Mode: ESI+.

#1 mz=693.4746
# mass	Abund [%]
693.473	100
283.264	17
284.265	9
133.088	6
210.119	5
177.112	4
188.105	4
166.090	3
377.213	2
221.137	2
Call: C34H70NaO12+; most likely C34H70O12 as [M+Na]+. No structure assigned. This ion alone may not settle the call. Eluted at 506 s.
Peak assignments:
693.473 precursor
283.264 C18H35O2+
221.137 C10H21O5+

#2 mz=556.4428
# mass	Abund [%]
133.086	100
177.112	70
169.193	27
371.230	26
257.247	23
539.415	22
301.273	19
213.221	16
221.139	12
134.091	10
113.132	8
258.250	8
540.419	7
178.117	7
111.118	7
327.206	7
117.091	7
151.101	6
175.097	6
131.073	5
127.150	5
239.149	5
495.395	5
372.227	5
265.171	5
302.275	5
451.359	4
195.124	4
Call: [M+NH4]+ of C28H58O9; a weak lead is Octaethylene glycol monododecyl ether, CCCCCCCCCCCCOCCOCCOCCOCCOCCOCCOCCOCCO or something close to it. Eluted at 507 s.
Peak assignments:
539.415 C28H59O9+
451.359 C24H51O7+
372.227 C15H34NO9+
371.230 C16H35O9+
301.273 C18H37O3+
257.247 C16H33O2+
239.149 C10H23O6+
221.139 C10H21O5+
213.221 C14H29O+
195.124 C8H19O5+
175.097 C8H15O4+
169.193 C12H25+
127.150 C9H19+
117.091 C6H13O2+
113.132 C8H17+
111.118 C8H15+
Ranked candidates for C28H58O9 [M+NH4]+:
Octaethylene glycol monododecyl ether, CCCCCCCCCCCCOCCOCCOCCOCCOCCOCCOCCOCCO 0.60
something else 0.40

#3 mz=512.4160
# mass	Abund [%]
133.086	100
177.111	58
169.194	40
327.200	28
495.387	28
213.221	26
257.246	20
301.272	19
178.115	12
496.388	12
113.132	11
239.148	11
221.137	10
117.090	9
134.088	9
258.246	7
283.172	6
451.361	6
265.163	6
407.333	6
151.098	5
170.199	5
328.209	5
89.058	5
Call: [M+NH4]+ of C26H54O8; a weak lead is Dodecylheptaglycol, CCCCCCCCCCCCOCCOCCOCCOCCOCCOCCOCCO or something close to it. Eluted at 509 s.
Peak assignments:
495.387 C26H55O8+
451.361 C24H51O7+
407.333 C22H47O6+
327.200 C14H31O8+
283.172 C12H27O7+
265.163 C12H25O6+
257.246 C16H33O2+
239.148 C10H23O6+
221.137 C10H21O5+
213.221 C14H29O+
169.194 C12H25+
151.098 C6H15O4+
117.090 C6H13O2+
113.132 C8H17+
89.058 C4H9O2+
Ranked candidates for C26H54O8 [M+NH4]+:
Dodecylheptaglycol, CCCCCCCCCCCCOCCOCCOCCOCCOCCOCCOCCO 0.64
something else 0.36

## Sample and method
Study organism: Homo sapiens
Acquired on: maXis
Run details: material: child mattress dust; health: no asthma
Data set: Mattress Dust
Keywords: asthma
Accession: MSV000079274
